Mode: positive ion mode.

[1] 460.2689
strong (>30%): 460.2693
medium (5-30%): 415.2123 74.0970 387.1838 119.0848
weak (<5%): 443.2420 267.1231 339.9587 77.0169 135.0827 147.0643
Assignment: Losses from the precursor: NH3 to 443.2420, C2H7N to 415.2123. By mass alone: 119.0848 C9H11+, 74.0970 C4H12N+. No confident formula. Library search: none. Retention 0.5 min.

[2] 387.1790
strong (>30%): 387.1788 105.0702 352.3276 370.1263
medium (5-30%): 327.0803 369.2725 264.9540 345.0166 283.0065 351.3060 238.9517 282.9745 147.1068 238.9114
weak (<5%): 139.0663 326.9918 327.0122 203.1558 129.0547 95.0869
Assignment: Ion formula probably C22H27O6+. Another ion of the same compound would help confirm this. Retention 0.9 min.

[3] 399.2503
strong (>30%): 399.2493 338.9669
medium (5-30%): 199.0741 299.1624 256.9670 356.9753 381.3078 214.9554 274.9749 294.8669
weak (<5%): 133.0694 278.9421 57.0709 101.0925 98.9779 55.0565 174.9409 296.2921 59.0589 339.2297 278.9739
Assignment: Composition C18H40O7P+; not identified further. Retention 1.0 min.

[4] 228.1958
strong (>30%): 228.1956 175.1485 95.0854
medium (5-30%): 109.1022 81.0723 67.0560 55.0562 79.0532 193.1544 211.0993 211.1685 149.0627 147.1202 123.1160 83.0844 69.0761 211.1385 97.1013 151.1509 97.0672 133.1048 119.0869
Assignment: Losses from the precursor: NH3 to 211.1685. By mass alone: 123.1160 C9H15+, 97.1013 C7H13+, 95.0854 C7H11+. No confident formula. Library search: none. Retention 1.1 min.

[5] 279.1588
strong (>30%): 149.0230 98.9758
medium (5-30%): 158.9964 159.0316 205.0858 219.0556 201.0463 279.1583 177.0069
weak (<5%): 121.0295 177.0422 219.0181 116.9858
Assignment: Likely calcium adduct ion: CaC10H27N2O4+. Retention 1.1 min.

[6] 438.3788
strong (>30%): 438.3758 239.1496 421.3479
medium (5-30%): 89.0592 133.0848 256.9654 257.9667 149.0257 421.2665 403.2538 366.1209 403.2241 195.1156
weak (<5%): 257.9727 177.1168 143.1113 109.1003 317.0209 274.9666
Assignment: Ion formula probably C23H52NO6+. This spectrum alone may not be enough to confirm it. Retention 1.5 min.

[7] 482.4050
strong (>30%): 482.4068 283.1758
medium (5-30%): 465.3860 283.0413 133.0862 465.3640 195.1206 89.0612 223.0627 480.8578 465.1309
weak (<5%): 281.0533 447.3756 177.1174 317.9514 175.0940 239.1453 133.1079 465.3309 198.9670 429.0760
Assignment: Ion formula probably C25H56NO7+. This spectrum alone may not be enough to confirm it. Retention 1.5 min.
Ranked candidates for C25H52O7 [M+NH4]+: CCCCCCCCCCCCCOCCOCCOCCOCCOCCOCCO, p=0.11; CCCCCCCCCCCC(C)OCCOCCOCCOCCOCCOCCO (in silico), p=0.04; not listed, p=0.85
Assigned peaks: 482.4068: precursor; 283.1758: C12H27O7+

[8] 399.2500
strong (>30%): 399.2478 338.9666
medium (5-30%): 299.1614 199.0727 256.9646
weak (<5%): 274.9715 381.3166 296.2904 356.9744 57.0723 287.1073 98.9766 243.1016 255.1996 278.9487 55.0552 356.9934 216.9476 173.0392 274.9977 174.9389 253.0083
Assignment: Composition C18H40O7P+; not identified further. Retention 1.5 min.

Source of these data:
Study design: Plasma metabolomics of high and low capacity running rats fed ad libitum or calorie restricted (40%) for one year. Animals were sampled fed or fasted. The aim is to link caloric restriction effects to intrinsic oxidative capacity.
Material: lipid standards
Run type: standard
Method: reversed phase LC-QTOF
Data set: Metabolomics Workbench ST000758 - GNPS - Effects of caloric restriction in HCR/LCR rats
